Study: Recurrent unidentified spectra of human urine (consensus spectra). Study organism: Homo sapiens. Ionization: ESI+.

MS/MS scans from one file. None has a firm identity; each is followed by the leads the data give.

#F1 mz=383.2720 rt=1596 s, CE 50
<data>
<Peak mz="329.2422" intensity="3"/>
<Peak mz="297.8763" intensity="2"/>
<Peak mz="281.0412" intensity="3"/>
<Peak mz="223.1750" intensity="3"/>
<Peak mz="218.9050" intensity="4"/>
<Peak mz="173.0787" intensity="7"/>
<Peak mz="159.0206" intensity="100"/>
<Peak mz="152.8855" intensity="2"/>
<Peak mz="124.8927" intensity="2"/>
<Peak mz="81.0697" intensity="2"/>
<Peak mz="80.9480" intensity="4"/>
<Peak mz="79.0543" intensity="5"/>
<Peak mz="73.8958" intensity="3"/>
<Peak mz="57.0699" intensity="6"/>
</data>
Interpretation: Ion formula probably C22H40O3P+. A better scan would help confirm this. (p = 0.73)

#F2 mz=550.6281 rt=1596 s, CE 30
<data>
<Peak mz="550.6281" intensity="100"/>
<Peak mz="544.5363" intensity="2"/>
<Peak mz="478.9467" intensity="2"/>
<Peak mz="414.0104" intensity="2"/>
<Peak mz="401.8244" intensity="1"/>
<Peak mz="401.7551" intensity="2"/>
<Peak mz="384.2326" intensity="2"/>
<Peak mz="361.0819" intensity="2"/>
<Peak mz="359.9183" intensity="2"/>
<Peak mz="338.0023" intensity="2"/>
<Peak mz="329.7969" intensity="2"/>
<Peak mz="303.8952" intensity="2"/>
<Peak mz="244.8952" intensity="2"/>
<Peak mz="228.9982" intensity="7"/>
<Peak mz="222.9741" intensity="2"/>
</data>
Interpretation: Likely inorganic or metal-containing ion. (p = 0.65)

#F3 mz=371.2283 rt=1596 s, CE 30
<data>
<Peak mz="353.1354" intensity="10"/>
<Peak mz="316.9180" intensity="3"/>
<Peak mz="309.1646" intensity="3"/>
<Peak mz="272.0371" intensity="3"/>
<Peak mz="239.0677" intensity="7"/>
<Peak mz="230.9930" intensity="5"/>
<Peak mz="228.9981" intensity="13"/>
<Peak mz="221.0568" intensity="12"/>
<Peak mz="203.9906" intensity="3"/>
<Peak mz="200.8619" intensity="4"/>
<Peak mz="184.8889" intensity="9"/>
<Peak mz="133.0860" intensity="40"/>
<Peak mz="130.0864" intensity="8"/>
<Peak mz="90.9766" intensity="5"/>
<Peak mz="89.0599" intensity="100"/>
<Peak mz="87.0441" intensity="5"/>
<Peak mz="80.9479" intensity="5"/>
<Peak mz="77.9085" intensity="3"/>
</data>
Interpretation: [M+H]+ of C16H34O9; best candidate, uncertain: Octaethylene glycol, OCCOCCOCCOCCOCCOCCOCCOCCO. (p = 0.68).
Chance of each structure for C16H34O9 [M+H]+: Octaethylene glycol, OCCOCCOCCOCCOCCOCCOCCOCCO (68%); other (32%)
